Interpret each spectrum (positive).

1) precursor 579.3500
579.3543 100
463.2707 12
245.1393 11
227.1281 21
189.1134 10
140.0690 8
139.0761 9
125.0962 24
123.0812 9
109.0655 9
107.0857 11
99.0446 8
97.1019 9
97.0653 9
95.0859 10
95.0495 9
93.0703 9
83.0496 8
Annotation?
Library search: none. Ranked ion formulas (unconfirmed): C32H51O9+, score 0.09. Fragments with one fitting formula: 107.0857 C8H11+, 97.1019 C7H13+, 95.0859 C7H11+, 93.0703 C7H9+. Elutes at 2.9 min.

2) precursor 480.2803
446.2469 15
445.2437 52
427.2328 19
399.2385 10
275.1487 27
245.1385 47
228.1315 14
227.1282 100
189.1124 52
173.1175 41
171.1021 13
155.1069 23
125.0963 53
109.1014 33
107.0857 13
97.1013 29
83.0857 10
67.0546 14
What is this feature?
Tentative composition C22H42NO10+. Elutes at 2.9 min.
Fragment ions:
  67.0546 C5H7+
  83.0857 C6H11+
  97.1013 C7H13+
  107.0857 C8H11+
  109.1014 C8H13+
  155.1069 C9H15O2+
  171.1021 C9H15O3+
  173.1175 C9H17O3+
  189.1124 C9H17O4+
  227.1282 C12H19O4+
  245.1385 C12H21O5+
  275.1487 C13H23O6+
  399.2385 C21H35O7+ (CH7NO3 lost)
  427.2328 C22H35O8+ (2 H2O + NH3 lost)
  445.2437 C22H37O9+ (H2O + NH3 lost)

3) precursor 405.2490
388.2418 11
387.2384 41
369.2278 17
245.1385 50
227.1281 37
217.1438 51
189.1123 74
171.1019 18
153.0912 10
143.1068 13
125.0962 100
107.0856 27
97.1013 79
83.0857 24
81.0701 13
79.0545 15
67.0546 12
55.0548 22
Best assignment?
Tentative composition C20H37O8+. Elutes at 2.9 min.
Fragment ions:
  55.0548 C4H7+
  67.0546 C5H7+
  79.0545 C6H7+
  81.0701 C6H9+
  83.0857 C6H11+
  97.1013 C7H13+
  107.0856 C8H11+
  143.1068 C8H15O2+
  153.0912 C9H13O2+
  171.1019 C9H15O3+
  189.1123 C9H17O4+
  217.1438 C11H21O4+
  227.1281 C12H19O4+
  245.1385 C12H21O5+
  369.2278 C20H33O6+ (2 H2O lost)
  387.2384 C20H35O7+ (H2O lost)

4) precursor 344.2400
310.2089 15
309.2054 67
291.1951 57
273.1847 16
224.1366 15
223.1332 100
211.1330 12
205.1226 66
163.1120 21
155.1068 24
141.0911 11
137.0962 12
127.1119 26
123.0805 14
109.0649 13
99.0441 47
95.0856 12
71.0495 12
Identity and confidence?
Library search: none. No confident formula. Fragments with one fitting formula: 95.0856 C7H11+. Elutes at 2.9 min.

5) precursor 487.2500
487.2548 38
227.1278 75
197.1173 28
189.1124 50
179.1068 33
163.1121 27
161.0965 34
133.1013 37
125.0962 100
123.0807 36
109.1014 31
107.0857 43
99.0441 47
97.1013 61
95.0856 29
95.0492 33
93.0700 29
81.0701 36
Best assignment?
Tentative composition C24H39O10+. Elutes at 2.9 min.
Fragment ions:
  81.0701 C6H9+
  93.0700 C7H9+
  95.0492 C6H7O+
  95.0856 C7H11+
  97.1013 C7H13+
  99.0441 C5H7O2+
  107.0857 C8H11+
  109.1014 C8H13+
  133.1013 C10H13+
  161.0965 C11H13O+
  163.1121 C11H15O+
  179.1068 C11H15O2+
  189.1124 C9H17O4+
  197.1173 C11H17O3+
  227.1278 C12H19O4+
  487.2548 precursor

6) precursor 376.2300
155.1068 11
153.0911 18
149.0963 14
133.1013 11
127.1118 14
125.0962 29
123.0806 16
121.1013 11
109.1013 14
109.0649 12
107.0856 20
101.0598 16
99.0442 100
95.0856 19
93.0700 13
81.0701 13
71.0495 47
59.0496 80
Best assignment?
Tentative composition C18H34NO7+. A better scan would help confirm this. Elutes at 2.9 min.
Fragment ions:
  59.0496 C3H7O+
  71.0495 C4H7O+
  81.0701 C6H9+
  93.0700 C7H9+
  95.0856 C7H11+
  99.0442 C5H7O2+
  101.0598 C5H9O2+
  107.0856 C8H11+
  109.0649 C7H9O+
  109.1013 C8H13+
  127.1118 C8H15O+
  133.1013 C10H13+
  149.0963 C10H13O+
  153.0911 C9H13O2+
  155.1068 C9H15O2+

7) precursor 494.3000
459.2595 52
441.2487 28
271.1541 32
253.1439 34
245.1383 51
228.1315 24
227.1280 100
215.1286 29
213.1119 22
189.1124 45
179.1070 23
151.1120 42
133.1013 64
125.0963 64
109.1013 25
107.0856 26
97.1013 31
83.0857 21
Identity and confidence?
Tentative composition C23H44NO10+. Elutes at 2.9 min.
Fragment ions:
  83.0857 C6H11+
  97.1013 C7H13+
  107.0856 C8H11+
  109.1013 C8H13+
  133.1013 C10H13+
  151.1120 C10H15O+
  179.1070 C11H15O2+
  189.1124 C9H17O4+
  213.1119 C11H17O4+
  215.1286 C11H19O4+
  227.1280 C12H19O4+
  245.1383 C12H21O5+
  253.1439 C14H21O4+
  271.1541 C14H23O5+
  441.2487 C23H37O8+ (2 H2O + NH3 lost)
  459.2595 C23H39O9+ (H2O + NH3 lost)

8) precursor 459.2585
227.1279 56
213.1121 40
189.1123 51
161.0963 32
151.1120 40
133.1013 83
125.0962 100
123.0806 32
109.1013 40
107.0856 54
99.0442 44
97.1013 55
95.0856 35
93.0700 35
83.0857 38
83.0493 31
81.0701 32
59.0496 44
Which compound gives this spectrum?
Tentative composition C23H39O9+. A better scan would help confirm this. Elutes at 2.9 min.
Fragment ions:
  59.0496 C3H7O+
  81.0701 C6H9+
  83.0493 C5H7O+
  83.0857 C6H11+
  93.0700 C7H9+
  95.0856 C7H11+
  97.1013 C7H13+
  99.0442 C5H7O2+
  107.0856 C8H11+
  109.1013 C8H13+
  133.1013 C10H13+
  151.1120 C10H15O+
  161.0963 C11H13O+
  189.1123 C9H17O4+
  213.1121 C11H17O4+
  227.1279 C12H19O4+

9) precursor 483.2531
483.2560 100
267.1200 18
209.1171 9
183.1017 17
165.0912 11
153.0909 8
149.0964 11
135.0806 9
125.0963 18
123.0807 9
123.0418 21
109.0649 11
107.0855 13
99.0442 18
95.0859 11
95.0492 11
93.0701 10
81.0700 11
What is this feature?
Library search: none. No confident formula. Fragments with one fitting formula: 107.0855 C8H11+, 95.0859 C7H11+, 93.0701 C7H9+, 81.0700 C6H9+. Elutes at 2.9 min.

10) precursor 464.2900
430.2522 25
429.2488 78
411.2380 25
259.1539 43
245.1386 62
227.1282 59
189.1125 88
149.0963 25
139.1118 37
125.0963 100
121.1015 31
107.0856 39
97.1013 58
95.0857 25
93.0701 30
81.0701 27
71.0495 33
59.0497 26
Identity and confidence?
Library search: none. No confident formula. Fragments with one fitting formula: 107.0856 C8H11+, 97.1013 C7H13+, 95.0857 C7H11+, 93.0701 C7H9+, 81.0701 C6H9+, 59.0497 C3H7O+. Elutes at 3.0 min.

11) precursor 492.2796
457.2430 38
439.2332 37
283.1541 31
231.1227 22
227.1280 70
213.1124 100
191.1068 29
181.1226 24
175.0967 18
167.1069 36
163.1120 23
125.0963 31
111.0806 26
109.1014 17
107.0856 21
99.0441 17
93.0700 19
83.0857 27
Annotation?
Tentative composition C23H42NO10+. Elutes at 3.0 min.
Fragment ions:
  83.0857 C6H11+
  93.0700 C7H9+
  99.0441 C5H7O2+
  107.0856 C8H11+
  109.1014 C8H13+
  111.0806 C7H11O+
  163.1120 C11H15O+
  167.1069 C10H15O2+
  175.0967 C8H15O4+
  181.1226 C11H17O2+
  191.1068 C12H15O2+
  213.1124 C11H17O4+
  227.1280 C12H19O4+
  231.1227 C11H19O5+
  283.1541 C15H23O5+
  439.2332 C23H35O8+ (2 H2O + NH3 lost)
  457.2430 C23H37O9+ (H2O + NH3 lost)

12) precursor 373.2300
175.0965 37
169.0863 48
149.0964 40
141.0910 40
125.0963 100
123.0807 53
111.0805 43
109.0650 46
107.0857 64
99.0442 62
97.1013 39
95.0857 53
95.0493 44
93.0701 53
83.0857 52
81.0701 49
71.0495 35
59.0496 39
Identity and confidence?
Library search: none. No confident formula. Fragments with one fitting formula: 107.0857 C8H11+, 97.1013 C7H13+, 95.0857 C7H11+, 93.0701 C7H9+, 83.0857 C6H11+, 81.0701 C6H9+, 59.0496 C3H7O+. Elutes at 3.0 min.

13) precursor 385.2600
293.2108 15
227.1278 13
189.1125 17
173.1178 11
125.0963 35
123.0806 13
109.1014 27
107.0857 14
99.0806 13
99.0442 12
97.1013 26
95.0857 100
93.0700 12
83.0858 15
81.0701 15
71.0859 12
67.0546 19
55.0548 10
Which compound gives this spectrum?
Tentative composition C21H37O6+. Elutes at 3.0 min.
Fragment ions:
  55.0548 C4H7+
  67.0546 C5H7+
  71.0859 C5H11+
  81.0701 C6H9+
  83.0858 C6H11+
  93.0700 C7H9+
  95.0857 C7H11+
  97.1013 C7H13+
  99.0442 C5H7O2+
  99.0806 C6H11O+
  107.0857 C8H11+
  109.1014 C8H13+
  173.1178 C9H17O3+
  189.1125 C9H17O4+
  227.1278 C12H19O4+
  293.2108 C18H29O3+ (C3H8O3 lost)

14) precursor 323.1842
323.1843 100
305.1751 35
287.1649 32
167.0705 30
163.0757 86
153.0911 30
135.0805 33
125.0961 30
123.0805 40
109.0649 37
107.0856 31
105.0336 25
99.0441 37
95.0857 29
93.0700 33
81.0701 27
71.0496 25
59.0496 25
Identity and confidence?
Tentative composition C18H27O5+. A better scan would help confirm this. Elutes at 3.0 min.
Fragment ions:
  59.0496 C3H7O+
  71.0496 C4H7O+
  81.0701 C6H9+
  93.0700 C7H9+
  95.0857 C7H11+
  99.0441 C5H7O2+
  105.0336 C7H5O+
  107.0856 C8H11+
  109.0649 C7H9O+
  153.0911 C9H13O2+
  163.0757 C10H11O2+
  167.0705 C9H11O3+
  287.1649 C18H23O3+ (2 H2O lost)
  305.1751 C18H25O4+ (H2O lost)
  323.1843 precursor

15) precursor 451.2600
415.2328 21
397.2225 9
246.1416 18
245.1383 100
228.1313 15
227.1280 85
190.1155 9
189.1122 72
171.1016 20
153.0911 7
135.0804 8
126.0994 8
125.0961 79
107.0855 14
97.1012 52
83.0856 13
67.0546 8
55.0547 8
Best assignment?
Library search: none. No confident formula. Fragments with one fitting formula: 107.0855 C8H11+, 97.1012 C7H13+, 83.0856 C6H11+, 67.0546 C5H7+, 55.0547 C4H7+. Elutes at 3.0 min.

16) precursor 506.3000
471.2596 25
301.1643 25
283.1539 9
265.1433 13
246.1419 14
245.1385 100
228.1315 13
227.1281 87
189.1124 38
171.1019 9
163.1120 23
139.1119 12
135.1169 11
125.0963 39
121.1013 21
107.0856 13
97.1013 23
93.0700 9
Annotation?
Tentative composition C24H44NO10+. Elutes at 3.0 min.
Fragment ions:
  93.0700 C7H9+
  97.1013 C7H13+
  107.0856 C8H11+
  135.1169 C10H15+
  139.1119 C9H15O+
  163.1120 C11H15O+
  171.1019 C9H15O3+
  189.1124 C9H17O4+
  227.1281 C12H19O4+
  245.1385 C12H21O5+
  265.1433 C15H21O4+
  283.1539 C15H23O5+
  301.1643 C15H25O6+
  471.2596 C24H39O9+ (H2O + NH3 lost)

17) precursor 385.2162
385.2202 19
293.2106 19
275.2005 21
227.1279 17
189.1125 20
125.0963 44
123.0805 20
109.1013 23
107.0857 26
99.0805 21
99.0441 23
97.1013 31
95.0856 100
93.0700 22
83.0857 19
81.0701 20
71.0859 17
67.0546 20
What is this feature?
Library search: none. Ranked ion formulas (unconfirmed): C19H33N2O4S+, score 0.19. Fragments with one fitting formula: 109.1013 C8H13+, 107.0857 C8H11+, 97.1013 C7H13+, 95.0856 C7H11+, 93.0700 C7H9+, 83.0857 C6H11+, 81.0701 C6H9+, 71.0859 C5H11+, 67.0546 C5H7+. Elutes at 3.0 min.

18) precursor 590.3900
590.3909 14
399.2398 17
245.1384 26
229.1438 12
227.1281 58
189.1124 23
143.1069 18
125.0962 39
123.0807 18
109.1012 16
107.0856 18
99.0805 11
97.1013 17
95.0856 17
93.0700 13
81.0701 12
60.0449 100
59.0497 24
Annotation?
Tentative composition C30H56NO10+. Another ion of the same compound would help confirm this. Elutes at 3.0 min.
Fragment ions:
  59.0497 C3H7O+
  81.0701 C6H9+
  93.0700 C7H9+
  95.0856 C7H11+
  97.1013 C7H13+
  99.0805 C6H11O+
  107.0856 C8H11+
  109.1012 C8H13+
  143.1069 C8H15O2+
  189.1124 C9H17O4+
  227.1281 C12H19O4+
  229.1438 C12H21O4+
  245.1384 C12H21O5+
  399.2398 C21H35O7+
  590.3909 precursor

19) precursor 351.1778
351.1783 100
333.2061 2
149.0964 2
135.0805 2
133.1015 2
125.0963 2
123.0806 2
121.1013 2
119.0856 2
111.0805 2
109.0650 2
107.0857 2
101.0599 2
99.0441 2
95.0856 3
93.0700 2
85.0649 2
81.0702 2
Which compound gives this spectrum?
C17H28NaO6+; most likely C17H28O6 as [M+Na]+. No structure assigned. Another ion of the same compound would help confirm this. Elutes at 3.0 min.
Fragment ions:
  81.0702 C6H9+
  85.0649 C5H9O+
  93.0700 C7H9+
  95.0856 C7H11+
  99.0441 C5H7O2+
  101.0599 C5H9O2+
  107.0857 C8H11+
  109.0650 C7H9O+
  111.0805 C7H11O+
  119.0856 C9H11+
  133.1015 C10H13+
  149.0964 C10H13O+
  351.1783 precursor

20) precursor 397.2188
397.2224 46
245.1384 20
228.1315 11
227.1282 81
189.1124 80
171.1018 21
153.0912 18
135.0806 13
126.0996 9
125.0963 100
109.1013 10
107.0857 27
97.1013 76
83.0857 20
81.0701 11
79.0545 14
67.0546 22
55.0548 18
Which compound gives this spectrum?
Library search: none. No confident formula. Fragments with one fitting formula: 109.1013 C8H13+, 107.0857 C8H11+, 97.1013 C7H13+, 83.0857 C6H11+, 81.0701 C6H9+, 79.0545 C6H7+, 67.0546 C5H7+, 55.0548 C4H7+. Elutes at 3.0 min.

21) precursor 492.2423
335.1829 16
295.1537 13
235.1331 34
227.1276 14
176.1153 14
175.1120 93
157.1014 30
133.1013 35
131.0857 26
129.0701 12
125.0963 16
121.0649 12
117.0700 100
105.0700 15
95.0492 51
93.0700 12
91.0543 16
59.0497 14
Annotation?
C22H38NO11+; most likely C22H34O11 as [M+NH4]+. No structure assigned. A better scan would help confirm this. Elutes at 3.0 min.
Fragment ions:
  59.0497 C3H7O+
  91.0543 C7H7+
  93.0700 C7H9+
  95.0492 C6H7O+
  105.0700 C8H9+
  117.0700 C9H9+
  121.0649 C8H9O+
  129.0701 C10H9+
  131.0857 C10H11+
  133.1013 C10H13+
  157.1014 C12H13+
  175.1120 C12H15O+
  227.1276 C12H19O4+
  235.1331 C14H19O3+
  295.1537 C16H23O5+

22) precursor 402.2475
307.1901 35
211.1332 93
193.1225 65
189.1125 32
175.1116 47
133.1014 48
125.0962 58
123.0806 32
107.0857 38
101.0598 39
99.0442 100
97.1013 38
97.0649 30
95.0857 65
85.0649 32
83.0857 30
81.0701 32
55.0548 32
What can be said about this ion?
C20H36NO7+; most likely C20H32O7 as [M+NH4]+. No structure assigned. Elutes at 3.0 min.
Fragment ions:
  55.0548 C4H7+
  81.0701 C6H9+
  83.0857 C6H11+
  85.0649 C5H9O+
  95.0857 C7H11+
  97.0649 C6H9O+
  97.1013 C7H13+
  99.0442 C5H7O2+
  101.0598 C5H9O2+
  107.0857 C8H11+
  133.1014 C10H13+
  175.1116 C12H15O+
  189.1125 C9H17O4+
  193.1225 C12H17O2+
  211.1332 C12H19O3+
  307.1901 C18H27O4+ (C2H9NO3 lost)

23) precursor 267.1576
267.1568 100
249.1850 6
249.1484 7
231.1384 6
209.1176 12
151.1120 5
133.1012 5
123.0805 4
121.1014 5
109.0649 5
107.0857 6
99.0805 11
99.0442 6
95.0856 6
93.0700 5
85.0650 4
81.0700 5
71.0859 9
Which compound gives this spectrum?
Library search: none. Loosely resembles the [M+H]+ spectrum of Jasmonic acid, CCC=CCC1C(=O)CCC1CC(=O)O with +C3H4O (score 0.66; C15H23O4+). Ranked ion formulas (unconfirmed): C15H23O4+, score 0.69. Under C15H23O4+: fragments: 249.1484 C15H21O3+, 231.1384 C15H19O2+, 209.1176 C12H17O3+, 151.1120 C10H15O+, 133.1012 C10H13+, 109.0649 C7H9O+, 107.0857 C8H11+, 99.0805 C6H11O+, 99.0442 C5H7O2+, 95.0856 C7H11+, 93.0700 C7H9+, 85.0650 C5H9O+, 81.0700 C6H9+, 71.0859 C5H11+. Mass differences fit H2O to 249.1484. Elutes at 3.0 min.

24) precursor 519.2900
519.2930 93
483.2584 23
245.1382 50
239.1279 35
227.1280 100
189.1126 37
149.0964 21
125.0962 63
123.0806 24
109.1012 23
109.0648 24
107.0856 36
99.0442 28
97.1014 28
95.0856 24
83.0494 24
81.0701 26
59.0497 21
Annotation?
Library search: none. No confident formula. Fragments with one fitting formula: 109.1012 C8H13+, 107.0856 C8H11+, 97.1014 C7H13+, 95.0856 C7H11+, 81.0701 C6H9+, 59.0497 C3H7O+. Elutes at 3.0 min.

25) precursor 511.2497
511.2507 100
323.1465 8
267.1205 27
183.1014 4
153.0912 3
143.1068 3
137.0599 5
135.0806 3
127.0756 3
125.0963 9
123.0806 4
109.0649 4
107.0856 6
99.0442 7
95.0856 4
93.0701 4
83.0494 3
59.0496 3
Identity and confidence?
Tentative composition C24H40NaO10+. Elutes at 3.1 min.
Fragment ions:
  59.0496 C3H7O+
  83.0494 C5H7O+
  93.0701 C7H9+
  95.0856 C7H11+
  99.0442 C5H7O2+
  107.0856 C8H11+
  109.0649 C7H9O+
  127.0756 C7H11O2+
  137.0599 C8H9O2+
  143.1068 C8H15O2+
  153.0912 C9H13O2+
  183.1014 C10H15O3+
  267.1205 C12H20NaO5+
  323.1465 C15H24NaO6+
  511.2507 precursor

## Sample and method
Organism: Homo sapiens
Instrument: Q Exactive
Time: day 3
Method: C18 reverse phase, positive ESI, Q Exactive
Extract: ethanol-water (9:1)
Material: arm skin swab
